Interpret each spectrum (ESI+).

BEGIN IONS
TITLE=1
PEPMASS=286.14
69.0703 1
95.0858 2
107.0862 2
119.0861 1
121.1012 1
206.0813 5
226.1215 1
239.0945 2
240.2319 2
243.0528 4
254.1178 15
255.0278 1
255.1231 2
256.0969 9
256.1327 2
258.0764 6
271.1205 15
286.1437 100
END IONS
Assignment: By mass alone: 119.0861 C9H11+, 95.0858 C7H11+, 69.0703 C5H9+. RT = 3.8 min

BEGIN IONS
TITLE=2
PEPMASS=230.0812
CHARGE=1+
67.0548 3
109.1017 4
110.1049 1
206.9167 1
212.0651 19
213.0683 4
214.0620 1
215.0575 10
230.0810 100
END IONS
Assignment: By mass alone: 67.0548 C5H7+. RT = 3.9 min

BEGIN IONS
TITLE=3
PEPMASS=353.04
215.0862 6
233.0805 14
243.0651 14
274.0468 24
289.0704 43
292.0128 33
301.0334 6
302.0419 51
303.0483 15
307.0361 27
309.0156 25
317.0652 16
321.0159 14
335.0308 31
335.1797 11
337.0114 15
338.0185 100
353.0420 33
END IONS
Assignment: No annotation. RT = 3.9 min

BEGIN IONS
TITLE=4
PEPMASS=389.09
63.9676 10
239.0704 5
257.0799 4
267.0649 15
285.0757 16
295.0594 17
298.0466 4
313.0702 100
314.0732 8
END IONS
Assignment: Likely metal adduct ion. Confidence 0.77. RT = 4.1 min

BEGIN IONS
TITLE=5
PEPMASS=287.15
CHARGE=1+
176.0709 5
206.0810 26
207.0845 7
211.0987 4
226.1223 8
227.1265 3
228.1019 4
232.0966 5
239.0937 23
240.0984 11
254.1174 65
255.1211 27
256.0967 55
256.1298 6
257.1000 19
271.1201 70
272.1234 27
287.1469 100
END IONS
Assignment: No annotation. RT = 4.1 min

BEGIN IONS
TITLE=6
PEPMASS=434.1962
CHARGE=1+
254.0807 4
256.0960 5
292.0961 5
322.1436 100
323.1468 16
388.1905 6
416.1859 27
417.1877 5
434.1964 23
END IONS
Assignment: Not annotated. RT = 4.1 min

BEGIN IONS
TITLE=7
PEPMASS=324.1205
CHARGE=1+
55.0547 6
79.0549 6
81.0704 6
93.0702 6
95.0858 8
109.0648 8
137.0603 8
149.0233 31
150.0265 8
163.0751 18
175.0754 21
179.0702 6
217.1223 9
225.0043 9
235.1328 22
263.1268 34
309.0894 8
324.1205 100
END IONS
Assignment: By mass alone: 137.0603 C8H9O2+, 109.0648 C7H9O+, 95.0858 C7H11+, 93.0702 C7H9+, 81.0704 C6H9+, 79.0549 C6H7+, 55.0547 C4H7+. RT = 4.2 min

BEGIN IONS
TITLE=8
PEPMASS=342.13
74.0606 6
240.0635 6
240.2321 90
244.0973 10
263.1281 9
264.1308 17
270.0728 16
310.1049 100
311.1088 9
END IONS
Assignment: By mass alone: 74.0606 C3H8NO+. RT = 4.2 min

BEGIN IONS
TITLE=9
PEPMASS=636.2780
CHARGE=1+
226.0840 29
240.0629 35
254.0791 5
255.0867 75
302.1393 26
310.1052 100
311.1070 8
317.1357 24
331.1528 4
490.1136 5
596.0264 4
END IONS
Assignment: Unassigned. RT = 4.2 min

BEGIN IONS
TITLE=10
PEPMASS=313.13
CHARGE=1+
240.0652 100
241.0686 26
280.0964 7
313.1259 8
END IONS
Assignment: Unassigned. RT = 4.4 min

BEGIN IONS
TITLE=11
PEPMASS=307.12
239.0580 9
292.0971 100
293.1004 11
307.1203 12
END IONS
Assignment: No annotation. RT = 4.5 min

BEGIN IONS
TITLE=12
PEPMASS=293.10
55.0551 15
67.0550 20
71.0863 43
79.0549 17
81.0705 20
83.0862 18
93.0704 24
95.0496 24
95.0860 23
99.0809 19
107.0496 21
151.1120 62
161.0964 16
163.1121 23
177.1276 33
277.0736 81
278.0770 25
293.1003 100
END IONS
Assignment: By mass alone: 163.1121 C11H15O+, 151.1120 C10H15O+, 107.0496 C7H7O+, 99.0809 C6H11O+, 95.0860 C7H11+, 95.0496 C6H7O+, 93.0704 C7H9+, 83.0862 C6H11+, 81.0705 C6H9+, 79.0549 C6H7+, 71.0863 C5H11+, 67.0550 C5H7+. RT = 4.5 min

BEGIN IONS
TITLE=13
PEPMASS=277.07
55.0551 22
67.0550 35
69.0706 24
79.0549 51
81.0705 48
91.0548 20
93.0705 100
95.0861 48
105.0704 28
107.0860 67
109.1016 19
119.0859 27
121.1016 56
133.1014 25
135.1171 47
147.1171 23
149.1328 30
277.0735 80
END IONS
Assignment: By mass alone: 119.0859 C9H11+, 109.1016 C8H13+, 107.0860 C8H11+, 105.0704 C8H9+, 95.0861 C7H11+, 93.0705 C7H9+, 91.0548 C7H7+, 81.0705 C6H9+, 79.0549 C6H7+, 69.0706 C5H9+, 67.0550 C5H7+. Commonly read as 91.0548 (benzyl or tropylium), though other structures fit. RT = 4.5 min

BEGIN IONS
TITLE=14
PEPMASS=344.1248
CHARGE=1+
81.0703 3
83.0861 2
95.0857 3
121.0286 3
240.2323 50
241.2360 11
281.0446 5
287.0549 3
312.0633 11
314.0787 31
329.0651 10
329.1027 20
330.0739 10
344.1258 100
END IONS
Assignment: By mass alone: 95.0857 C7H11+, 81.0703 C6H9+. RT = 4.6 min

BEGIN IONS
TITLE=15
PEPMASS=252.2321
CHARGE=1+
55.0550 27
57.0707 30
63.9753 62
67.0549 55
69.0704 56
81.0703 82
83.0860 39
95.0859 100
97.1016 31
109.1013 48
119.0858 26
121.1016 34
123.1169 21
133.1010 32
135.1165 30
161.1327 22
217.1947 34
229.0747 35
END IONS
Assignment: By mass alone: 135.1165 C10H15+, 123.1169 C9H15+, 109.1013 C8H13+, 97.1016 C7H13+, 95.0859 C7H11+, 83.0860 C6H11+, 81.0703 C6H9+, 69.0704 C5H9+, 67.0549 C5H7+, 55.0550 C4H7+. RT = 4.7 min

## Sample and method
Organism: Euphorbiaceae
Acquired on: Q-Exactive Plus
Preparation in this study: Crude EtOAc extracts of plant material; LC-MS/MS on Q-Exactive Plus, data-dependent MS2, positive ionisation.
Material: plant crude extract
Setting: New Caledonia
Extract: ethyl acetate
Method: Q-Exactive Plus, ddMS2, positive mode
Project: New Caledonian Euphorbiaceae part2
MassIVE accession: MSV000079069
